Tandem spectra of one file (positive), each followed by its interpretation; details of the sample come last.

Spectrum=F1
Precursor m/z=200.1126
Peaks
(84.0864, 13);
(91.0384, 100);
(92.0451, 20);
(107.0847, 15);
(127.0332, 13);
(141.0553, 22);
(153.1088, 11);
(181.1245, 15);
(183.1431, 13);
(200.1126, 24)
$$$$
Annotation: The ion is C6H18NO6+. This scan alone may not settle the call. RT 4.3 min.

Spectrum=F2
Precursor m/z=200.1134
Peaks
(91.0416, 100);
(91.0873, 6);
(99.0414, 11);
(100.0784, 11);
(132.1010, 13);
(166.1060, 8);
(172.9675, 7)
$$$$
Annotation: Best ion formula, uncertain: C6H18NO6+. This scan alone may not settle the call. (p = 0.87). RT 4.3 min.

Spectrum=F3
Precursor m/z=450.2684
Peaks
(171.1046, 14);
(189.1132, 14) [C9H17O4+];
(227.1257, 43) [C12H19O4+];
(245.1460, 15);
(246.1378, 12);
(351.2181, 9) [C20H31O5+ (CH9NO4 lost)];
(397.2321, 14);
(415.2320, 100) [C21H35O8+ (H2O + NH3 lost)];
(416.2308, 11);
(433.2429, 9) [C21H37O9+ (NH3 lost)]
$$$$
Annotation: Best ion formula, uncertain: C21H40NO9+. RT 4.3 min.

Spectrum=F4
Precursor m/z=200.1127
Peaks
(75.0471, 5);
(91.0390, 100) [C3H7O3+];
(97.0654, 6);
(107.0867, 7);
(123.0769, 6);
(154.0807, 7);
(166.1046, 19);
(167.1135, 6);
(173.1132, 8);
(182.9806, 6)
$$$$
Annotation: C6H18NO6+; most likely C6H14O6 as [M+NH4]+. No structure assigned. This scan alone may not settle the call. (p = 0.90). RT 4.4 min.

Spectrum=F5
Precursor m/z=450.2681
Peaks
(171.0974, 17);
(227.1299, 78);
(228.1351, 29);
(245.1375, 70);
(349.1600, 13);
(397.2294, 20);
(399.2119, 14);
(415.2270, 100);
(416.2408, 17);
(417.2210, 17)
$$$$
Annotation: The ion is C21H40NO9+. This scan alone may not settle the call. RT 4.4 min.

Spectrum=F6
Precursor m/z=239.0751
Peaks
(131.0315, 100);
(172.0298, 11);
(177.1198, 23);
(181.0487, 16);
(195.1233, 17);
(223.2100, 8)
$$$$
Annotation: Best ion formula, uncertain: C10H9F2N4O+. This scan alone may not settle the call. RT 4.4 min.

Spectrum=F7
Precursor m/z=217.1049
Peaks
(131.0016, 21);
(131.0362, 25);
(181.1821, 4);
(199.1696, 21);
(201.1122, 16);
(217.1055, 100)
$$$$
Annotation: Best ion formula, uncertain: C10H17O5+. This scan alone may not settle the call. RT 4.4 min.

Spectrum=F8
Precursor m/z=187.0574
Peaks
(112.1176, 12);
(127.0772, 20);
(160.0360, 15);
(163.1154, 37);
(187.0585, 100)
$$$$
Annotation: Best ion formula, uncertain: C6H12NaO5+. This ion alone may not settle the call. RT 4.8 min.

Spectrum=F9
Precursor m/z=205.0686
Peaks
(81.0354, 32);
(95.0883, 12);
(99.0056, 100) [C2H4NaO3+];
(115.0785, 14);
(157.0506, 11);
(175.0202, 88) [C4H8NaO6+ (C2H6 lost)];
(187.0594, 7);
(205.0680, 91) [C6H14NaO6+ (precursor)]
$$$$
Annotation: Best ion formula, uncertain: C6H14NaO6+. This scan alone may not settle the call. (p = 0.87). RT 4.8 min.

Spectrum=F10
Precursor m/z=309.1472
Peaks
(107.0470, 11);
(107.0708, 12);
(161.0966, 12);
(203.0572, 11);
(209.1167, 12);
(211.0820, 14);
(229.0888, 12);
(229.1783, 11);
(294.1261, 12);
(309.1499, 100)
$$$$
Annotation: Best ion formula, uncertain: C20H21O3+. This scan alone may not settle the call. RT 4.8 min.

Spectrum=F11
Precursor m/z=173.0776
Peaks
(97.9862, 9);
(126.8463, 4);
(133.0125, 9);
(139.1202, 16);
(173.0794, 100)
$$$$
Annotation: Best ion formula, uncertain: C6H14NaO4+. This scan alone may not settle the call. RT 4.8 min.

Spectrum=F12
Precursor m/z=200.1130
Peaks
(91.0391, 100) [C3H7O3+];
(115.0736, 7);
(123.0817, 7);
(124.0841, 6);
(153.0554, 9);
(161.0223, 8);
(166.1076, 23);
(171.1031, 8);
(184.0948, 10)
$$$$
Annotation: C6H18NO6+; most likely C6H14O6 as [M+NH4]+. No structure assigned. This scan alone may not settle the call. (p = 0.89). RT 4.9 min.

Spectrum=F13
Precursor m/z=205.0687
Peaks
(99.0057, 100) [C2H4NaO3+];
(169.1254, 11);
(175.0242, 11);
(205.0694, 21) [C6H14NaO6+ (precursor)]
$$$$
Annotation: Best ion formula, uncertain: C6H14NaO6+. This scan alone may not settle the call. (p = 0.78). RT 4.9 min.

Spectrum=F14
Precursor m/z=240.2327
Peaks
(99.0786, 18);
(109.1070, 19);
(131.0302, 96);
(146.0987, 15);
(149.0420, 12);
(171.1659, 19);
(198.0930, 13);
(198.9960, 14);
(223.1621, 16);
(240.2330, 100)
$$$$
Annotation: Best ion formula, uncertain: C15H30NO+. This scan alone may not settle the call. Much of the strong signal is not assigned to this ion. RT 5.0 min.

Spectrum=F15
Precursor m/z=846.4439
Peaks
(119.0849, 25) [C9H11+];
(135.0791, 8) [C9H11O+];
(281.1382, 11) [C15H21O5+];
(415.2112, 100) [C24H31O6+];
(416.2133, 31);
(432.2389, 50) [C24H34NO6+];
(433.2385, 8) [C28H33O4+];
(437.1938, 8) [C26H29O6+];
(807.9967, 11)
$$$$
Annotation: C48H64NO12+; most likely C24H30O6 as [2M+NH4]+. No structure assigned. This ion alone may not settle the call. (p = 0.81). RT 5.2 min.

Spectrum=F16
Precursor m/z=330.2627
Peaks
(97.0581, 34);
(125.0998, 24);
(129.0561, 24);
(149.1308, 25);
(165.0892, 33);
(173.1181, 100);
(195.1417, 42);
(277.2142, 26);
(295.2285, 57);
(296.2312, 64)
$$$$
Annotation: Best ion formula, uncertain: C18H36NO4+. Much of the strong signal is not assigned to this ion. RT 5.3 min.

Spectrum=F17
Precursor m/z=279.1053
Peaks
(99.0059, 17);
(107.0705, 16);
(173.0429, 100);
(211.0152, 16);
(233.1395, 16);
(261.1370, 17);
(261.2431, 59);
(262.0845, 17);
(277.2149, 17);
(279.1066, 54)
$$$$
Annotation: Fragments with one fitting formula: 107.0705 C4H11O3+. RT 5.4 min.

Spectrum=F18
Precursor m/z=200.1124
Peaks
(91.0389, 100) [C3H7O3+];
(100.0410, 5);
(111.0802, 12);
(140.9047, 5);
(154.1556, 9);
(166.1099, 10);
(177.9500, 9);
(183.1010, 9)
$$$$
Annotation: C6H18NO6+; most likely C6H14O6 as [M+NH4]+. No structure assigned. This scan alone may not settle the call. (p = 0.88). RT 5.5 min.

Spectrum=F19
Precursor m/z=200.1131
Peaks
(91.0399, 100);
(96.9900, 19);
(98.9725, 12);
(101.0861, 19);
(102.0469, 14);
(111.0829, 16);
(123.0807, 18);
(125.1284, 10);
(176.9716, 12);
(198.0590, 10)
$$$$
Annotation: The ion is C6H18NO6+. This scan alone may not settle the call. RT 5.5 min.

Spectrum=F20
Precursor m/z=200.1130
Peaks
(75.0440, 22) [C3H7O2+];
(91.0398, 100) [C3H7O3+];
(97.0650, 8);
(139.0759, 10);
(149.1272, 6);
(158.9630, 11);
(166.0999, 13);
(183.1504, 11)
$$$$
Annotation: C6H18NO6+; most likely C6H14O6 as [M+NH4]+. No structure assigned. This scan alone may not settle the call. (p = 0.87). RT 5.5 min.

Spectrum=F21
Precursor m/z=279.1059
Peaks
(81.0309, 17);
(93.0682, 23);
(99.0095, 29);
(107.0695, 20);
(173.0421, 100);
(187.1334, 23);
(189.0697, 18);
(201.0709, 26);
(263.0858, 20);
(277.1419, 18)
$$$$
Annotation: Fragments with one fitting formula: 107.0695 C4H11O3+. RT 5.6 min.

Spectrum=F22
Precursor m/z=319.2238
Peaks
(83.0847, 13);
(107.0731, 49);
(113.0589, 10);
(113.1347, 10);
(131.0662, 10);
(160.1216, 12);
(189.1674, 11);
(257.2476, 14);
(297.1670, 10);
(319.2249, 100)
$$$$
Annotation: Best ion formula, uncertain: C20H31O3+. This scan alone may not settle the call. RT 5.6 min.

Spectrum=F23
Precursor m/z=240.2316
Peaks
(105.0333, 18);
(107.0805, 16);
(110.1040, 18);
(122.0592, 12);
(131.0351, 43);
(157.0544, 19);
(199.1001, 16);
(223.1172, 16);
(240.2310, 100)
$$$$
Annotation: Best ion formula, uncertain: C15H30NO+. This scan alone may not settle the call. RT 5.6 min.

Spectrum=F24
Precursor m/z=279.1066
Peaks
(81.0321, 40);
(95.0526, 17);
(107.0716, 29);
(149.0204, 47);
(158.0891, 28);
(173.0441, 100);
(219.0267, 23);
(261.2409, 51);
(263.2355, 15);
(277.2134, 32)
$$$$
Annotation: No confident match or formula. RT 5.7 min.

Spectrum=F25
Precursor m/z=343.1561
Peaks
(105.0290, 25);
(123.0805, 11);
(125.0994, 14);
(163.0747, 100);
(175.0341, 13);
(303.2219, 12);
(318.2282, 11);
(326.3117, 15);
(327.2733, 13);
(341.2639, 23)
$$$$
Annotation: The ion is C20H23O5+. This scan alone may not settle the call. Much of the strong signal is not assigned to this ion. RT 6.0 min.

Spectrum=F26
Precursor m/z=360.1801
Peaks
(99.0784, 12);
(151.0763, 8) [C9H11O2+];
(163.0746, 100) [C10H11O2+];
(164.0796, 23);
(165.1247, 10);
(295.3062, 8);
(323.2594, 8);
(325.2657, 8);
(341.2914, 9);
(345.2361, 9)
$$$$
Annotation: Best ion formula, uncertain: C20H26NO5+. (p = 0.64). RT 6.0 min.

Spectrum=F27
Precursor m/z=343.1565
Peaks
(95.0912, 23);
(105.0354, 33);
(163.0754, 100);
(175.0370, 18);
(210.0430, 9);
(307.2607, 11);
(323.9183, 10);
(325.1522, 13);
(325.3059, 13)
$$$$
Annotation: The ion is C20H23O5+. This scan alone may not settle the call. Much of the strong signal is not assigned to this ion. RT 6.0 min.

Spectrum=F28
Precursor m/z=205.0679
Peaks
(81.0299, 13) [C3H6NaO+];
(86.0989, 6);
(95.0820, 4);
(99.0051, 100) [C2H4NaO3+];
(117.0171, 11) [C4H5O4+ (C2H9NaO2 lost)];
(143.9895, 6);
(161.0870, 5);
(165.1126, 6);
(175.0218, 50) [C4H8NaO6+ (C2H6 lost)];
(205.0695, 59) [C6H14NaO6+ (precursor)]
$$$$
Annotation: Best ion formula, uncertain: C6H14NaO6+. This ion alone may not settle the call. (p = 0.66). RT 6.0 min.

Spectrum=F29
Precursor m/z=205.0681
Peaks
(81.0316, 9) [C3H6NaO+];
(99.0066, 100) [C4H3O3+];
(100.0083, 17);
(103.1218, 8);
(137.1312, 9);
(160.0441, 10);
(175.0200, 25) [C4H8NaO6+ (C2H6 lost)];
(176.0263, 10);
(187.0974, 8);
(205.0684, 24) [C6H14NaO6+ (precursor)]
$$$$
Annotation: C6H14NaO6+; most likely C6H14O6 as [M+Na]+. No structure assigned. This ion alone may not settle the call. (p = 0.80). RT 6.1 min.

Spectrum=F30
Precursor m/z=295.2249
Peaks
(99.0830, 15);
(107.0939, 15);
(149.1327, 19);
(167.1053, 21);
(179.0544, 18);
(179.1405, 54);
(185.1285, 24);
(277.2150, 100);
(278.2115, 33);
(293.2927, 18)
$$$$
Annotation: C18H31O3+; most likely C18H30O3 as [M+H]+. No structure assigned. Much of the strong signal is not assigned to this ion. RT 6.1 min.

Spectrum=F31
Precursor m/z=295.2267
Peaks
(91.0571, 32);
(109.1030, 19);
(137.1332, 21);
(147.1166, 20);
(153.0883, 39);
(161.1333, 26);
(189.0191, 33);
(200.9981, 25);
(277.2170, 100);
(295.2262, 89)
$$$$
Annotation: The ion is C18H31O3+. RT 6.1 min.

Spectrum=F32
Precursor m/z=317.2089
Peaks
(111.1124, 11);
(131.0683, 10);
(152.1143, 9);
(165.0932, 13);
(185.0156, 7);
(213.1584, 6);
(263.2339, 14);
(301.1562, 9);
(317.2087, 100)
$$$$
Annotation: Best ion formula, uncertain: C18H30NaO3+. This scan alone may not settle the call. RT 6.2 min.

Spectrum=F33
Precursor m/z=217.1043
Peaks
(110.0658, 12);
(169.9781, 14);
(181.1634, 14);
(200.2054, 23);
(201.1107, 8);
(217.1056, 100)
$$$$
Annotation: Best ion formula, uncertain: C6H13N6O3+. This scan alone may not settle the call. RT 6.2 min.

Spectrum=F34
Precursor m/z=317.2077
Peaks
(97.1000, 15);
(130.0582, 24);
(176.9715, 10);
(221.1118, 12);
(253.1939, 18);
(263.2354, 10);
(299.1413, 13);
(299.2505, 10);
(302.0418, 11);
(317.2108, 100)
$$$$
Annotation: Best ion formula, uncertain: C18H30NaO3+. This scan alone may not settle the call. RT 6.2 min.

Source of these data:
MS platform: maXis
Sample: run type: blank
Study: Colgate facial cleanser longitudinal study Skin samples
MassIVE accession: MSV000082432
